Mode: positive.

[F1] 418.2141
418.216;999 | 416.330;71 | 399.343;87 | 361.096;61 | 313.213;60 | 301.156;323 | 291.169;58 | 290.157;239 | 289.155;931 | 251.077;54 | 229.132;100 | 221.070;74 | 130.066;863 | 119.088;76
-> C25H28N3O3+; most likely C25H27N3O3 as [M+H]+. No structure assigned. This scan alone may not settle the call. Eluted at 4.8 min.
Candidates for C25H27N3O3 [M+H]+, with the chance of each: OC1CCC(Cc2cc(-c3ccccc3)on2)OC1CNCc1c[nH]c2ccccc12, p=28%; something else, p=72%

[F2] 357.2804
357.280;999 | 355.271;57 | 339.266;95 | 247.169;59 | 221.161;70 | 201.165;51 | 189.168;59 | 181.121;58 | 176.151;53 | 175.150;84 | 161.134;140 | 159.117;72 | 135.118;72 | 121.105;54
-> Fragments: 175.150 C13H19+, 161.134 C12H17+, 159.117 C12H15+, 135.118 C10H15+. Ion formula C24H37O2+; adduct and structure open. Eluted at 4.7 min.

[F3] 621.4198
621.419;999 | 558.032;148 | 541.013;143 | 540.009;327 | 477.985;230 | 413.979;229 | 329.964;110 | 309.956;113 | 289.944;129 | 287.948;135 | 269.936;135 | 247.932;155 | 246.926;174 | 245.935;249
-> Ion formula C30H62NaO11+; adduct and structure open. Another ion of the same compound would help confirm this. Some main peaks are unassigned, so the spectrum may be mixed. Eluted at 4.9 min.

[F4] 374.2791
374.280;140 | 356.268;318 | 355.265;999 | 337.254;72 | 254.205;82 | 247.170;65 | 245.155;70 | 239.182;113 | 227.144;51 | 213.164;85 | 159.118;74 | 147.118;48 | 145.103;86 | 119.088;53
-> Tentative formulas, best first: C22H36N3O2+ 0.79. Top candidate: [M+H]+ of C22H35N3O2. Under C22H36N3O2+: fragments: 239.182 C18H23+, 213.164 C16H21+, 145.103 C11H13+. Eluted at 4.5 min.

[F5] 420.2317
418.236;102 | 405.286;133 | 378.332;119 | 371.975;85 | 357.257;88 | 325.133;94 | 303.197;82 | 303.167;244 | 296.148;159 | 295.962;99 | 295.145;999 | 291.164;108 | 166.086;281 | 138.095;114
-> Ion formula probably C25H30N3O3+. This scan alone may not settle the call. Eluted at 4.4 min.

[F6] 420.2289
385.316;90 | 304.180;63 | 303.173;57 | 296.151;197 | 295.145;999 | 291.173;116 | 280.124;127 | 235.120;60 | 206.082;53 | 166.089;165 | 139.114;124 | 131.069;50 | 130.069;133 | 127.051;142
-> Ion formula probably C25H30N3O3+. This scan alone may not settle the call. Eluted at 4.4 min.

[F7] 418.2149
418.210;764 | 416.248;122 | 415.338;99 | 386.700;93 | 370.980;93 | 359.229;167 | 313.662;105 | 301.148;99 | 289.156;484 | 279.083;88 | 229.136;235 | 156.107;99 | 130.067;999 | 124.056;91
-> C25H28N3O3+; most likely C25H27N3O3 as [M+H]+. No structure assigned. This scan alone may not settle the call. Eluted at 4.8 min.
Candidates for C25H27N3O3 [M+H]+, with the chance of each: OC1CCC(Cc2cc(-c3ccccc3)on2)OC1CNCc1c[nH]c2ccccc12, p=25%; something else, p=75%

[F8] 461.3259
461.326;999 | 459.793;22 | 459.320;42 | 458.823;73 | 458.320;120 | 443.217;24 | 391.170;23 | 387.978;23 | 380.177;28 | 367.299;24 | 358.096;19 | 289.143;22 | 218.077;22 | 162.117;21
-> Ion formula probably C28H45O5+. This scan alone may not settle the call. Eluted at 4.5 min.

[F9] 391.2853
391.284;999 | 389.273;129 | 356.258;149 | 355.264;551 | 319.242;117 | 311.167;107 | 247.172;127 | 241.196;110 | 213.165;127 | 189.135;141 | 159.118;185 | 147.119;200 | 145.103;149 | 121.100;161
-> Mass differences fit 2 H2O to 355.264. Fragments: 355.264 C24H35O2+, 147.119 C11H15+. Ion formula probably C24H39O4+. Eluted at 4.8 min.

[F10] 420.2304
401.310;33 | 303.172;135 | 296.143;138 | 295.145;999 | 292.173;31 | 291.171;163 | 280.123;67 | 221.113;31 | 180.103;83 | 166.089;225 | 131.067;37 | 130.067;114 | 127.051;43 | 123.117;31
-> Assigned ions: 303.172 C17H23N2O3+, 295.145 C18H19N2O2+, 291.171 C16H23N2O3+, 180.103 C10H14NO2+, 130.067 C9H8N+, 127.051 C5H7N2O2+. Ion formula probably C25H30N3O3+. Eluted at 4.4 min.

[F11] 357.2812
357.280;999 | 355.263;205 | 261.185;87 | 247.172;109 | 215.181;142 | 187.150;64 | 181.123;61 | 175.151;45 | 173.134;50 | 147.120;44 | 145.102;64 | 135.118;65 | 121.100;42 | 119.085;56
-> Main product ions: 261.185 C17H25O2+, 247.172 C16H23O2+, 215.181 C16H23+, 187.150 C14H19+, 145.102 C11H13+, 135.118 C10H15+. Ion formula C24H37O2+; adduct and structure open. Eluted at 4.6 min.

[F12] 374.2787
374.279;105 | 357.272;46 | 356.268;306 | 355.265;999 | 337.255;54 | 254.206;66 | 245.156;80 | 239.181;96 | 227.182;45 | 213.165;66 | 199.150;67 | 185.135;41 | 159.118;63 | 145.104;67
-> Tentative formulas, best first: C22H36N3O2+ 0.75; C20H37N3NaO2+ 0.09. Top candidate: [M+H]+ of C22H35N3O2. Eluted at 4.6 min.

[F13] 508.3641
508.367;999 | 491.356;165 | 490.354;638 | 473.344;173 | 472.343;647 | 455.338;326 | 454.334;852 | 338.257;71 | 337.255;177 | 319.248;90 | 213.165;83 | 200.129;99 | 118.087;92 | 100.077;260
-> Mass differences fit H2O to 490.354, 2 H2O to 472.343, 3 H2O to 454.334. Assigned ions: 490.354 C29H48NO5+, 472.343 C29H46NO4+, 454.334 C29H44NO3+. Tentatively Val-CA, CC(C)C(NC(=O)CCC(C)C1CCC2C3C(O)CC4CC(O)CCC4(C)C3CC(O)C12C)C(=O)O or a related isomer (C29H49NO6, [M+H]+). Eluted at 4.3 min.

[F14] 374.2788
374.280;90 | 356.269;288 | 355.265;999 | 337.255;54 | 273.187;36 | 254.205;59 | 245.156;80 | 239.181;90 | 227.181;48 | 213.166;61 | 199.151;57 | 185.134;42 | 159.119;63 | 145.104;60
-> Tentative formulas, best first: C22H36N3O2+ 0.77. Top candidate: [M+H]+ of C22H35N3O2. Under C22H36N3O2+: fragment formulas: 245.156 C16H21O2+, 239.181 C18H23+, 213.166 C16H21+, 199.151 C15H19+, 159.119 C12H15+, 145.104 C11H13+. Eluted at 4.6 min.

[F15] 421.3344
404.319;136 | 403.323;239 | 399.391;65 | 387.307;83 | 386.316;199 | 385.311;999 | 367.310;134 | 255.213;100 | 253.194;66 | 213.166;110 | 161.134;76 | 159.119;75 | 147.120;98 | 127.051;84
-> Mass differences fit H2O to 403.323, 2 H2O to 385.311. Ion formula C26H45O4+; adduct and structure open. This scan alone may not settle the call. Eluted at 4.5 min.
Candidates for C26H44O4 [M+H]+, with the chance of each: Obeticholic acid, CCC1C(O)C2C3CCC(C(C)CCC(=O)O)C3(C)CCC2C2(C)CCC(O)CC12, p=30%; COC(=O)CCC(C)C1CCC2C3C(CCC12C)C1(C)CCC(O)CC1CC3(C)O, p=17%; CCC1(O)CC2CC(O)CCC2(C)C2CCC3(C)C(C(C)CCC(=O)O)CCC3C21, p=10%; something else, p=43%

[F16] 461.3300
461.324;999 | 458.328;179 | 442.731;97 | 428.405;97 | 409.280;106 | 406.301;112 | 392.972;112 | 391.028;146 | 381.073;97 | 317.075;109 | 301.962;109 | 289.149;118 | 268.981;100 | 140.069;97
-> Ion formula probably C28H45O5+. This scan alone may not settle the call. Eluted at 4.5 min.

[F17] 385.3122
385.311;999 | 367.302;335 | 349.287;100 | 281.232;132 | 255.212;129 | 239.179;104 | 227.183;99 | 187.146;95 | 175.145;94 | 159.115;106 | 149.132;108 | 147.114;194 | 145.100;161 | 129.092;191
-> Mass differences fit H2O to 367.302. Peaks explained: 367.302 C26H39O+, 145.100 C11H13+, 129.092 C7H13O2+. Ion formula probably C26H41O2+. Eluted at 4.5 min.

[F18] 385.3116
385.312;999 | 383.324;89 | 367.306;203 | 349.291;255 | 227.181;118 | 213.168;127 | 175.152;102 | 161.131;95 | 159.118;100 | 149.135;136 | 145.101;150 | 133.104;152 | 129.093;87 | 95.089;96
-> Mass differences fit 2 H2O to 349.291. Fragments: 349.291 C26H37+, 149.135 C11H17+, 145.101 C11H13+, 133.104 C10H13+. Ion formula probably C26H41O2+. Eluted at 4.5 min.

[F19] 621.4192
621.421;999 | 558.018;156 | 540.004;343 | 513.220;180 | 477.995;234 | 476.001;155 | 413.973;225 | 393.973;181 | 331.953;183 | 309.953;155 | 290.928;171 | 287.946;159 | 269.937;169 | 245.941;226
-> Ion formula C30H62NaO11+; adduct and structure open. Another ion of the same compound would help confirm this. Some main peaks are unassigned, so the spectrum may be mixed. Eluted at 4.8 min.

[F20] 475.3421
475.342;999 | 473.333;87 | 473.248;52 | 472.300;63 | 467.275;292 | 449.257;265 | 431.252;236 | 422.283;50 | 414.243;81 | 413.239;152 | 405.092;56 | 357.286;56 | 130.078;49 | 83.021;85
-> Ion formula probably C29H47O5+. This scan alone may not settle the call. Eluted at 4.7 min.

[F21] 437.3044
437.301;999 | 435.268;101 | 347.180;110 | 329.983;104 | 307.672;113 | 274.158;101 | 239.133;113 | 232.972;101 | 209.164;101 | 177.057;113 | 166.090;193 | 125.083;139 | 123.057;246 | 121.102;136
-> Ion formula C27H42NaO3+; adduct and structure open. Another ion of the same compound would help confirm this. Eluted at 4.4 min.

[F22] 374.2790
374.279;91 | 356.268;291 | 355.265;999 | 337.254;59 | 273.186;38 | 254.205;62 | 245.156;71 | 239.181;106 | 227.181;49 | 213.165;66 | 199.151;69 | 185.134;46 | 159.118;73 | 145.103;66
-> Tentative formulas, best first: C22H36N3O2+ 0.79. Top candidate: [M+H]+ of C22H35N3O2. Under C22H36N3O2+: peaks explained: 245.156 C16H21O2+, 239.181 C18H23+, 199.151 C15H19+, 159.118 C12H15+. Eluted at 4.5 min.

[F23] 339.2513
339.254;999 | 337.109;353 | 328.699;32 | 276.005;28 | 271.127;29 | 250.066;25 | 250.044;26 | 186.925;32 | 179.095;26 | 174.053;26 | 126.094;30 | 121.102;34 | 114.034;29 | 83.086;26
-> Ion formula probably C18H36NaO4+. This scan alone may not settle the call. Eluted at 4.7 min.

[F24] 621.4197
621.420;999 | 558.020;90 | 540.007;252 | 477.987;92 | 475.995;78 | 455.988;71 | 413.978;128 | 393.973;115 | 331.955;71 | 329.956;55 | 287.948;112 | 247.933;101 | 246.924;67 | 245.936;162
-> Ion formula C30H62NaO11+; adduct and structure open. Another ion of the same compound would help confirm this. Eluted at 4.9 min.

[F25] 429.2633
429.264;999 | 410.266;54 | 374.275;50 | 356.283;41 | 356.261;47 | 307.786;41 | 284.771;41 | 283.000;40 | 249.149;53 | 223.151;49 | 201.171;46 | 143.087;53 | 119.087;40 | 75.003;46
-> Ion formula probably C24H38NaO5+. This scan alone may not settle the call. Eluted at 4.5 min.

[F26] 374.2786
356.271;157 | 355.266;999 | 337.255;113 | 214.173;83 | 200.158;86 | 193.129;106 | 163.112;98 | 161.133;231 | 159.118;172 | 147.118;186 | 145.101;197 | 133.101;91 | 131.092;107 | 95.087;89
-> Tentative formulas, best first: C22H36N3O2+ 0.57. Top candidate: [M+H]+ of C22H35N3O2. Under C22H36N3O2+: assigned ions: 161.133 C12H17+, 159.118 C12H15+, 147.118 C11H15+, 145.101 C11H13+. Eluted at 4.4 min.

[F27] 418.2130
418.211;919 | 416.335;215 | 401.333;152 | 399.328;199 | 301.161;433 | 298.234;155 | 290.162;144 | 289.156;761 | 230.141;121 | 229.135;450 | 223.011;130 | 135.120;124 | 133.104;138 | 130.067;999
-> C25H28N3O3+; most likely C25H27N3O3 as [M+H]+. No structure assigned. This scan alone may not settle the call. Eluted at 4.8 min.

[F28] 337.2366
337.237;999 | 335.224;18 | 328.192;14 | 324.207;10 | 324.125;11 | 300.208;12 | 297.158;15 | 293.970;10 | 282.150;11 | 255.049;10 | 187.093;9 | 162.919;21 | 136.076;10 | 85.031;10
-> Ion formula probably C20H33O4+. This scan alone may not settle the call. Eluted at 4.9 min.

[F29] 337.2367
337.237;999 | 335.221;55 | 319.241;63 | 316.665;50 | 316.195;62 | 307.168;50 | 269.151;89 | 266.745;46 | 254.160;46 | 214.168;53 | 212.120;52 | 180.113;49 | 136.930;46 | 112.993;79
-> Ion formula probably C20H33O4+. This scan alone may not settle the call. Eluted at 4.9 min.

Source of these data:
Sample origin: Homo sapiens
MS platform: impact
Method: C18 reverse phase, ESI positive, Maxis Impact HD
Time: day 24
Material: feces
Extract: ethanol-water (9:1)
Clinical group: healthy
Data set: Malawi Legume Study
Tags: Stool, metabolomics
Accession: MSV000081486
